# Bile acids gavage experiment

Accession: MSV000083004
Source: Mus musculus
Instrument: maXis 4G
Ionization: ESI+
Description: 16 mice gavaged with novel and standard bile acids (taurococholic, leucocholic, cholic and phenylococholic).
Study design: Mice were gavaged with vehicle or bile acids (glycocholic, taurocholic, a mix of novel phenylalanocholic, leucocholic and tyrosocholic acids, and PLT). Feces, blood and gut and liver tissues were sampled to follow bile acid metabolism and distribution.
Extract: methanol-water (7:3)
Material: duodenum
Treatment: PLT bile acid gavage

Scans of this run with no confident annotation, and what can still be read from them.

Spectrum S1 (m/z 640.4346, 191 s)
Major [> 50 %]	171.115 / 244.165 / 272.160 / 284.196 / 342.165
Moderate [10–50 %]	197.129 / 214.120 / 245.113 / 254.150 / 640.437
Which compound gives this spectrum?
C31H58N7O7+; most likely C31H57N7O7 as [M+H]+. No structure assigned. This scan alone may not settle the call.
Peak formulas, by exact mass: 197.129 C10H17N2O2+ | 214.120 C9H16N3O3+ | 244.165 C11H22N3O3+ | 254.150 C12H20N3O3+ | 272.160 C12H22N3O4+ | 342.165 C15H24N3O6+ | 640.437 C31H58N7O7+ (precursor)

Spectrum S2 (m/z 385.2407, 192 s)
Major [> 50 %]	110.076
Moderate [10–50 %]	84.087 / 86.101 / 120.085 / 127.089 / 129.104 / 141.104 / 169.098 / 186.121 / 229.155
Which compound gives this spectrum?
Small ions: 141.104 C7H13N2O+.

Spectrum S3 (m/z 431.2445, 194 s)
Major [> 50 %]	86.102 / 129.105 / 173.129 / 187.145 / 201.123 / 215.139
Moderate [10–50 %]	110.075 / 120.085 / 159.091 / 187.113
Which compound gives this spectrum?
C19H35N4O7+; most likely C19H34N4O7 as [M+H]+. No structure assigned. This scan alone may not settle the call.
Peak formulas, by exact mass: 159.091 C10H11N2+ | 173.129 C8H17N2O2+ | 187.113 C13H15O+ | 187.145 C9H19N2O2+ | 201.123 C9H17N2O3+ | 215.139 C10H19N2O3+

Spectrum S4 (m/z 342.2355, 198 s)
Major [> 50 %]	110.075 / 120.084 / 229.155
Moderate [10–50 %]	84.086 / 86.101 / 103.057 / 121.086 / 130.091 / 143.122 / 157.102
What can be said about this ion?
Tentative composition C17H32N3O4+. This scan alone may not settle the call. Some main peaks are unassigned, so the spectrum may be mixed.

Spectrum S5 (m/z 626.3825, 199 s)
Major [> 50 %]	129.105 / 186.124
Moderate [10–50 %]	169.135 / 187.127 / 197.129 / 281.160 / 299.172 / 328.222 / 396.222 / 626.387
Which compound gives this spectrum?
C29H52N7O8+; most likely C29H51N7O8 as [M+H]+. No structure assigned.
Peak formulas, by exact mass: 186.124 C8H16N3O2+ | 197.129 C10H17N2O2+ | 626.387 C29H52N7O8+ (precursor)

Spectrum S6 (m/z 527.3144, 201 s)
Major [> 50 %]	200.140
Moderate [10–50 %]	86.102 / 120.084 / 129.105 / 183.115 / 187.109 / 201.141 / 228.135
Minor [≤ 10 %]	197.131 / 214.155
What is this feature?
Tentative composition C24H43N6O7+.
Peak formulas, by exact mass: 183.115 C9H15N2O2+ | 187.109 C8H15N2O3+ | 200.140 C9H18N3O2+ | 214.155 C10H20N3O2+ | 228.135 C10H18N3O3+

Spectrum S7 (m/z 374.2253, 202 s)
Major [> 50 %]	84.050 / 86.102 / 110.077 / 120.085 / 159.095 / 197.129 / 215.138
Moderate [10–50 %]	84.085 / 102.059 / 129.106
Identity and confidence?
Unknown.

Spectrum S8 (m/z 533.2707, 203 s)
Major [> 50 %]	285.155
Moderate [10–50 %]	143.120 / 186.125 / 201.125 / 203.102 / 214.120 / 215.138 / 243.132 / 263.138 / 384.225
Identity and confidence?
C25H37N6O7+; most likely C25H36N6O7 as [M+H]+. No structure assigned. This scan alone may not settle the call.
Peak formulas, by exact mass: 201.125 C9H17N2O3+ | 203.102 C8H15N2O4+ | 215.138 C10H19N2O3+ | 263.138 C14H19N2O3+ | 285.155 C12H21N4O4+ | 384.225 C17H30N5O5+
Ranked candidates for C25H36N6O7 [M+H]+: CC(C)C(NC(=O)CN)C(=O)NC(CC(N)=O)C(=O)NC(Cc1ccccc1)C(=O)N1CCCC1C(=O)O (0.44) | none of these (0.56)

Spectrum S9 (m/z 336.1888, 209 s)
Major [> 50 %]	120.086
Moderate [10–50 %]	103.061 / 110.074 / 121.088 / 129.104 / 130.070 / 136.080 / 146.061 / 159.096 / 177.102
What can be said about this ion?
Tentative composition C17H26N3O4+. This scan alone may not settle the call. Some main peaks are unassigned, so the spectrum may be mixed.

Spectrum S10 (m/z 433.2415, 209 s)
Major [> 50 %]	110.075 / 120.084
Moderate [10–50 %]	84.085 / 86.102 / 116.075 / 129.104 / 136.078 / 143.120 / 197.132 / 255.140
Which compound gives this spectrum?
Tentative composition C22H33N4O5+. Some main peaks are unassigned, so the spectrum may be mixed.

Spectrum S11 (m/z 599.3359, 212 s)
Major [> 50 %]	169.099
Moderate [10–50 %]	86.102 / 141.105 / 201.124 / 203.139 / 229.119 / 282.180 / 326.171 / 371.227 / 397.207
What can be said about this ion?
C27H47N6O9+; most likely C27H46N6O9 as [M+H]+. No structure assigned.
Peak formulas, by exact mass: 201.124 C9H17N2O3+ | 203.139 C9H19N2O3+ | 326.171 C15H24N3O5+

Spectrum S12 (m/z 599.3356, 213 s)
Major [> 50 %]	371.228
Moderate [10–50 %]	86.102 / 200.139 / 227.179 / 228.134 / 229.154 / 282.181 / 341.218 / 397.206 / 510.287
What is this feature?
C27H47N6O9+; most likely C27H46N6O9 as [M+H]+. No structure assigned. This scan alone may not settle the call.
Peak formulas, by exact mass: 200.139 C9H18N3O2+ | 227.179 C17H23+ | 228.134 C10H18N3O3+ | 282.181 C14H24N3O3+

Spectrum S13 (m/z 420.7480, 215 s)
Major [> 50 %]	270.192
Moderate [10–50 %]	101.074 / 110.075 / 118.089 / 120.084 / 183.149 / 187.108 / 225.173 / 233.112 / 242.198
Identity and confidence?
No annotation.

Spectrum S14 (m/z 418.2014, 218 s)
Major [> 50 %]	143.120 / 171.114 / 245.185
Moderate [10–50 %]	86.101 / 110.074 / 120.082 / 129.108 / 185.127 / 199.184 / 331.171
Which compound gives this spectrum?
No confident match or formula.

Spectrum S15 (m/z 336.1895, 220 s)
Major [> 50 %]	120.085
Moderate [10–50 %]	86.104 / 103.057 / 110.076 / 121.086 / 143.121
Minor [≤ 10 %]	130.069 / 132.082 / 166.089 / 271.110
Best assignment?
Ion formula C17H26N3O4+; adduct and structure open. Some main peaks are unassigned, so the spectrum may be mixed.
